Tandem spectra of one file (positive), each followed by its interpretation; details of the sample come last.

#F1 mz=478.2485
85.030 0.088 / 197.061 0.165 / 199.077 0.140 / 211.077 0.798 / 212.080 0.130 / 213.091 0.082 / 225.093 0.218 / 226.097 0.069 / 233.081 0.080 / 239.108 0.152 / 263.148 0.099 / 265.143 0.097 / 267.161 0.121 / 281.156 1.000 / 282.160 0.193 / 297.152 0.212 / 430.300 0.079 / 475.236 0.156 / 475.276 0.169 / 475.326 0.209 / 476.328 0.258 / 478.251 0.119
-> Small ions: 85.030 C4H5O2+. It comes off at 4.3 min.

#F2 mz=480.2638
89.060 0.111 C4H9O2+ / 107.050 1.000 C7H7O+ / 108.052 0.115 / 133.066 0.089 C9H9O+ / 133.087 0.105 C6H13O3+ / 144.077 0.046 / 145.051 0.052 C6H9O4+ / 147.083 0.070 / 166.091 0.052 / 177.113 0.061 C8H17O4+ / 189.130 0.213 / 247.087 0.069 / 267.158 0.055 C15H23O4+ / 283.173 0.354 C12H27O7+ / 284.175 0.079 / 354.196 0.049 / 421.156 0.047 / 477.254 0.203 / 477.287 0.162 / 478.263 0.118 / 478.326 0.107 / 480.263 0.106 precursor
-> Likely formula C25H34O8 ([M+NH4]+, ion C25H38NO8+). It comes off at 4.2 min.
Chance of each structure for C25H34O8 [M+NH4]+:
OCC1OC(Oc2ccc(CCCCC(O)CCc3ccc(O)cc3)cc2)C(O)C(O)C1O (16%)
OCC1OC(OC(CCCCc2ccc(O)cc2)CCc2ccc(O)cc2)C(O)C(O)C1O (10%)
other (74%)

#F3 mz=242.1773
70.068 0.089 / 82.067 0.052 C5H8N+ / 95.085 0.079 C7H11+ / 100.076 0.103 C5H10NO+ / 107.087 0.069 C8H11+ / 108.082 0.066 C7H10N+ / 109.103 0.118 / 110.097 0.076 C7H12N+ / 122.098 0.049 C8H12N+ / 126.092 0.073 C7H12NO+ / 133.102 0.058 C10H13+ / 136.111 0.050 C9H14N+ / 137.096 0.052 C9H13O+ / 154.124 0.153 C9H16NO+ / 155.039 0.049 / 196.170 0.075 C12H22NO+ / 203.098 0.065 / 206.156 0.107 C13H20NO+ / 214.182 0.101 C12H24NO2+ / 224.166 1.000 C13H22NO2+ / 225.172 0.101 / 242.177 0.731 precursor
-> Likely formula C13H23NO3 ([M+H]+, ion C13H24NO3+). It comes off at 4.2 min.

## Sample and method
Source: Homo sapiens
Instrument: impact
Material: Stool
Method: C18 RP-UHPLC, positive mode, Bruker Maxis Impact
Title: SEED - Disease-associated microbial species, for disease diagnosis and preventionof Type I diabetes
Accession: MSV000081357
